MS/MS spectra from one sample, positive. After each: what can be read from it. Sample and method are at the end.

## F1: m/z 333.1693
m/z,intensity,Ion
74.097,100.0,
81.070,32.9,C6H9+
93.070,31.3,C7H9+
107.086,38.9,C8H11+
119.086,30.3,C9H11+
135.080,33.9,
159.117,33.7,
187.112,32.6,C13H15O+ (loss of C6H10O4)
229.122,33.7,C15H17O2+ (loss of C4H8O3)
333.169,41.7,C19H25O5+ precursor
What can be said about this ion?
Likely formula C19H24O5 ([M+H]+, ion C19H25O5+). Confidence 0.77. It comes off at 205 s.

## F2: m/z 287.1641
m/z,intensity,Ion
74.097,54.5,
107.086,88.3,C8H11+ (loss of C10H12O3)
133.101,47.8,
157.101,52.7,C12H13+ (loss of C6H10O3)
159.080,48.6,C11H11O+ (loss of C7H12O2)
171.117,54.6,C13H15+ (loss of C5H8O3)
199.112,49.5,C14H15O+ (loss of C4H8O2)
241.158,100.0,
243.137,82.0,
287.164,48.7,C18H23O3+ precursor
What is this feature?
Ion formula probably C18H23O3+. Confidence 0.89. It comes off at 210 s.

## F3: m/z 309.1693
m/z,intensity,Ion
57.034,7.0,C3H5O+
59.050,100.0,C3H7O+
74.097,39.8,
107.086,11.3,C8H11+
117.091,8.4,C6H13O2+ (loss of C11H12O3)
133.101,6.3,
159.117,7.5,
199.148,6.4,C15H19+ (loss of C2H6O5)
227.143,8.1,C16H19O+ (loss of CH6O4)
245.154,9.8,C16H21O2+ (loss of CH2O2 + H2O)
What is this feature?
Likely formula C17H24O5 ([M+H]+, ion C17H25O5+). Confidence 0.81. It comes off at 202 s.

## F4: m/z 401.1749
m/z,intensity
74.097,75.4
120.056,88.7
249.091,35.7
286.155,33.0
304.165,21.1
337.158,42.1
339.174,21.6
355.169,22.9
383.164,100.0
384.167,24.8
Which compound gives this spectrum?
By mass alone: 120.056 C6H6N3+, 74.097 C4H12N+. No formula scored well. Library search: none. It comes off at 206 s.

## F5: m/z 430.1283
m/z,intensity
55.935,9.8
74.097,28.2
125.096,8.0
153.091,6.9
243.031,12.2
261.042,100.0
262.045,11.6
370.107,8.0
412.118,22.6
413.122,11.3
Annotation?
By mass alone: 125.096 C8H13O+, 74.097 C4H12N+. Formula candidates: C17H24N3O8S+ (score 0.16, explains 77%). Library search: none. It comes off at 204 s.

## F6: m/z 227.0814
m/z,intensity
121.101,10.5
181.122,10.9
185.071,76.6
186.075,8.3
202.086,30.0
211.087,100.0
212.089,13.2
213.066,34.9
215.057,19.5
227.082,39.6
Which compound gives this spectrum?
Likely formula C13H10N2O2 ([M+H]+, ion C13H11N2O2+). It comes off at 201 s.

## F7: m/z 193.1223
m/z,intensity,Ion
93.070,68.8,C7H9+ (loss of C5H8O2)
105.070,55.3,C8H9+ (loss of C4H8O2)
107.086,97.9,C8H11+ (loss of C4H6O2)
133.101,78.3,
135.080,100.0,
135.117,55.0,C10H15+ (loss of C2H2O2)
147.080,56.2,
147.117,63.7,C11H15+ (loss of CH2O2)
149.096,60.0,
193.122,65.2,C12H17O2+ precursor
Which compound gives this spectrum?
Likely formula C12H16O2 ([M+H]+, ion C12H17O2+). Confidence 0.79. It comes off at 204 s.

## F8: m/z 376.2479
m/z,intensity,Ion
74.097,44.8,C4H12N+
107.086,34.7,C8H11+
121.101,28.1,
131.086,23.5,
149.096,38.2,
171.117,19.5,C13H15+
253.195,43.3,C19H25+ (loss of C3H9NO4)
271.205,31.5,
299.200,62.6,
376.249,100.0,C22H34NO4+ precursor
What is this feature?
Ion formula C22H34NO4+; adduct and structure open. Confidence 1.00. It comes off at 203 s.

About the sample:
Source given for the study: environmental samples
Instrument: Q Exactive HF
Preparation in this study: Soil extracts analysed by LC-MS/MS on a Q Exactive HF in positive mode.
Method: positive mode LC-MS/MS, Q Exactive HF
Setting: forest
Material: forest soil
Study: Tuebingen Forest Soil Meta-Metabolome
